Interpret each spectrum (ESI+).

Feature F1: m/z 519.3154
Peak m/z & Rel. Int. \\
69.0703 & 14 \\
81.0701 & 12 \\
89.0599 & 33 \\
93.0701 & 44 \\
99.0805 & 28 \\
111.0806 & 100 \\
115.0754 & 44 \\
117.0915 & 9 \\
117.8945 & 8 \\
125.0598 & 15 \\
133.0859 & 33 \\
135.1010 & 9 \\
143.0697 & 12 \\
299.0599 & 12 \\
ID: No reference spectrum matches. No formula scored well. Low-mass fragments fit 125.0598 C7H9O2+, 117.0915 C6H13O2+, 115.0754 C6H11O2+, 111.0806 C7H11O+, 99.0805 C6H11O+, 93.0701 C7H9+, 89.0599 C4H9O2+, 81.0701 C6H9+, 69.0703 C5H9+. It comes off at 4.1 min.

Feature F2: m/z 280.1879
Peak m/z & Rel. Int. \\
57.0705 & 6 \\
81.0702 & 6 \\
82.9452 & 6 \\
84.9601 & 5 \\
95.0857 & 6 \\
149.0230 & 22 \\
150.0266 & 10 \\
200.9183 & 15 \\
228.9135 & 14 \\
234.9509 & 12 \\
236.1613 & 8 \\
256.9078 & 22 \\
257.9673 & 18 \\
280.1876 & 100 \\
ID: Composition C14H27NNaO3+; not identified further. This ion alone may not settle the call. It comes off at 4.2 min.

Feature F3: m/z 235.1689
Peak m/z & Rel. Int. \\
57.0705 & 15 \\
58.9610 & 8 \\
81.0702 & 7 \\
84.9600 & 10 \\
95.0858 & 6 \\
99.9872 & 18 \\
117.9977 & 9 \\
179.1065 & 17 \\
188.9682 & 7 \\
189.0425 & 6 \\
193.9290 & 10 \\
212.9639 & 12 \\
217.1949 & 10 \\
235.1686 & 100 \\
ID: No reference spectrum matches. No formula scored well. Precursor loses C4H8 to 179.1065. Low-mass fragments fit 95.0858 C7H11+, 81.0702 C6H9+, 57.0705 C4H9+. It comes off at 4.1 min.

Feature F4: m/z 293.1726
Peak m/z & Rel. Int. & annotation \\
57.0706 & 4 & C4H9+ \\
59.0496 & 3 & C3H7O+ \\
81.0703 & 3 & C6H9+ \\
84.9602 & 3 &  \\
90.9769 & 4 &  \\
93.0702 & 3 & C7H9+ \\
101.0599 & 34 & C5H9O2+ loss of C10H17NaO2 \\
121.1012 & 3 & C9H13+ loss of C6H13NaO4 \\
228.9138 & 10 &  \\
229.0753 & 4 &  \\
246.8544 & 2 &  \\
246.9249 & 4 &  \\
275.2008 & 3 &  \\
293.1718 & 100 & C15H26NaO4+ (precursor) \\
ID: Ion formula probably C15H26NaO4+. Confidence 0.51. It comes off at 4.2 min.

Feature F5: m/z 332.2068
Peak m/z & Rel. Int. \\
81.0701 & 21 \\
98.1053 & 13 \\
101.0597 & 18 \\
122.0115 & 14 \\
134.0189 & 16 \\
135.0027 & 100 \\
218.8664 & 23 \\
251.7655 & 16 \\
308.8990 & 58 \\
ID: Ion formula probably C16H30NO6+. A better scan would help confirm this. It comes off at 4.1 min.

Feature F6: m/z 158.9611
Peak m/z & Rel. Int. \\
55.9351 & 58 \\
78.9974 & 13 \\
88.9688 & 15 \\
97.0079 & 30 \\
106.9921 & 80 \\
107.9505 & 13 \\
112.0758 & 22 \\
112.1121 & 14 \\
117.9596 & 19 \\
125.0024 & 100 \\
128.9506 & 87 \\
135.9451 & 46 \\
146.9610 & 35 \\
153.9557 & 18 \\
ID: Likely iron adduct ion: FeC3H5NO3+. Confidence 0.95. It comes off at 4.1 min.

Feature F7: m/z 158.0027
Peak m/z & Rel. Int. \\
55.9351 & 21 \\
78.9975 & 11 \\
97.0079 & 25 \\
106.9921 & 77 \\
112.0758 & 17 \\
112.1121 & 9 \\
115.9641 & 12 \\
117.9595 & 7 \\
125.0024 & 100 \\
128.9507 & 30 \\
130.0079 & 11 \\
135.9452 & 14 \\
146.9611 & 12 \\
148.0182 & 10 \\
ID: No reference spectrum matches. No formula scored well. Precursor loses CO to 130.0079. It comes off at 4.1 min.

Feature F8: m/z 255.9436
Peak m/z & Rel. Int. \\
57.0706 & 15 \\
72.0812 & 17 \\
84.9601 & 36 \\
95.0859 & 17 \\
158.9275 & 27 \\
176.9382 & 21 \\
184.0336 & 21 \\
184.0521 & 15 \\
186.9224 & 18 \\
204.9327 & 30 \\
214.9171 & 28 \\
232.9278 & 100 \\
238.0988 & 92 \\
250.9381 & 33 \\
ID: Reads as inorganic or metal-containing ion. A better scan would help confirm this. Confidence 0.77. It comes off at 4.2 min.

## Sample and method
Acquired on: Q Exactive
Preparation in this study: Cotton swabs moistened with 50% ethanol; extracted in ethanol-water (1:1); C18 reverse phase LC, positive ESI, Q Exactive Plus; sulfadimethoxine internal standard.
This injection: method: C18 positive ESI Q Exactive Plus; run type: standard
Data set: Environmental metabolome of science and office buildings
